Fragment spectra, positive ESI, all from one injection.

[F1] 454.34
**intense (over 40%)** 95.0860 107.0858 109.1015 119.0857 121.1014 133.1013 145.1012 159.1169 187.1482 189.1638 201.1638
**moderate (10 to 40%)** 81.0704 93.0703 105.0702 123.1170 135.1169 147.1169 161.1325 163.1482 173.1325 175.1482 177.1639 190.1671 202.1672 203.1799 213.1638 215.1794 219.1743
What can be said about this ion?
The ion is C30H45O3+. The selected precursor is its M+1 isotope peak. Estimated probability 0.97. Retention 4.5 min.

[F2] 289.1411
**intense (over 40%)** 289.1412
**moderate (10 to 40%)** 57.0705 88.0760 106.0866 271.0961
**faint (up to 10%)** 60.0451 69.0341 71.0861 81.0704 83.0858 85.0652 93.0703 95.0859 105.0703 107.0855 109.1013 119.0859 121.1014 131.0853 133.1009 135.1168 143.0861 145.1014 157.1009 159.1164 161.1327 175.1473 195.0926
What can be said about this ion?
Fragments with one fitting formula: 109.1013 C8H13+, 106.0866 C4H12NO2+, 105.0703 C8H9+, 95.0859 C7H11+, 88.0760 C4H10NO+, 81.0704 C6H9+, 71.0861 C5H11+, 57.0705 C4H9+. Retention 4.4 min.

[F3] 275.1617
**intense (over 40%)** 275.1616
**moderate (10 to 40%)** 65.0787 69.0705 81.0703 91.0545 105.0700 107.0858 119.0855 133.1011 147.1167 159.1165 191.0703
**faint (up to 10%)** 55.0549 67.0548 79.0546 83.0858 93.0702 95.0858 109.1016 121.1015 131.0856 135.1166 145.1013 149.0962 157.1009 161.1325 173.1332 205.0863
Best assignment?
Fragments with one fitting formula: 147.1167 C11H15+, 133.1011 C10H13+, 119.0855 C9H11+, 107.0858 C8H11+, 105.0700 C8H9+, 91.0545 C7H7+, 81.0703 C6H9+, 69.0705 C5H9+. Commonly read as 91.0545 (benzyl or tropylium), though other structures fit. Retention 4.4 min.

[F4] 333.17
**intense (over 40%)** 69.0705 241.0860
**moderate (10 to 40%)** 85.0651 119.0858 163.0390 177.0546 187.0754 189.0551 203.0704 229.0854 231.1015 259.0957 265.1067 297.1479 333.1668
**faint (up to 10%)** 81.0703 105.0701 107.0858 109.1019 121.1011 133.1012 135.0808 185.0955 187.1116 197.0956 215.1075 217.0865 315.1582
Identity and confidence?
Fragments with one fitting formula: 135.0808 C9H11O+, 133.1012 C10H13+, 119.0858 C9H11+, 109.1019 C8H13+, 107.0858 C8H11+, 85.0651 C5H9O+, 81.0703 C6H9+, 69.0705 C5H9+. Retention 4.5 min.

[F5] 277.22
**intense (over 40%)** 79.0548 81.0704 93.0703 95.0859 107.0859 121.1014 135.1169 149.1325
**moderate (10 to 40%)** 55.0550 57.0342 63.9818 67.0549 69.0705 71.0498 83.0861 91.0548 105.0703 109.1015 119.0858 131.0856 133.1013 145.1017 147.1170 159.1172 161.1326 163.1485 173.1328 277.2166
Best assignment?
Fragments with one fitting formula: 71.0498 C4H7O+, 69.0705 C5H9+, 67.0549 C5H7+, 57.0342 C3H5O+, 55.0550 C4H7+. Retention 4.5 min.

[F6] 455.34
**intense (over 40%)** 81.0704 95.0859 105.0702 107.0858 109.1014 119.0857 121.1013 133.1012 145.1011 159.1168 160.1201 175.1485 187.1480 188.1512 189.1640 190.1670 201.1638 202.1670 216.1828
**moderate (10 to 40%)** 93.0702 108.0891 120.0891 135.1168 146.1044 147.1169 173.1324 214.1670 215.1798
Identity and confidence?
Fragments with one fitting formula: 159.1168 C12H15+, 145.1011 C11H13+, 133.1012 C10H13+, 119.0857 C9H11+, 109.1014 C8H13+, 107.0858 C8H11+, 95.0859 C7H11+, 81.0704 C6H9+. Retention 4.5 min.

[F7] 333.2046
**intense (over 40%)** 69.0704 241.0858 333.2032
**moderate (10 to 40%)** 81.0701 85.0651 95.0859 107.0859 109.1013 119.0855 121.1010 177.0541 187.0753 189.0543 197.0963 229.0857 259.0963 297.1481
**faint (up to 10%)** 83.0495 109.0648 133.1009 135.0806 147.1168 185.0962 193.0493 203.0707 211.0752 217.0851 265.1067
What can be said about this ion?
Fragments with one fitting formula: 135.0806 C9H11O+, 119.0855 C9H11+, 109.1013 C8H13+, 107.0859 C8H11+, 95.0859 C7H11+, 85.0651 C5H9O+, 81.0701 C6H9+, 69.0704 C5H9+. Retention 4.4 min.

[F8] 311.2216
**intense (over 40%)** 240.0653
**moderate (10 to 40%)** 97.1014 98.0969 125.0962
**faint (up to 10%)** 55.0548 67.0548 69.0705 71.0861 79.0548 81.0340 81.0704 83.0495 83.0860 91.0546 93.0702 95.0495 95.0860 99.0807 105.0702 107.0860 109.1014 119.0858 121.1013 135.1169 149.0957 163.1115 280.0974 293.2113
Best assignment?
Fragments with one fitting formula: 125.0962 C8H13O+, 98.0969 C6H12N+, 97.1014 C7H13+, 95.0495 C6H7O+, 93.0702 C7H9+, 83.0860 C6H11+, 67.0548 C5H7+, 55.0548 C4H7+. Retention 4.4 min.

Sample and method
Species: Euphorbiaceae
MS platform: Q-Exactive Plus
Preparation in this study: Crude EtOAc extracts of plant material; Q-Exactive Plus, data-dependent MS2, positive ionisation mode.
Material: plant crude extract
Setting: New Caledonia
Method: Q-Exactive Plus, ddMS2, positive mode
Extract: ethyl acetate
Data set: New Caledonian Euphorbiaceae part1
Tags: euphorbiaceae, new-caledonia
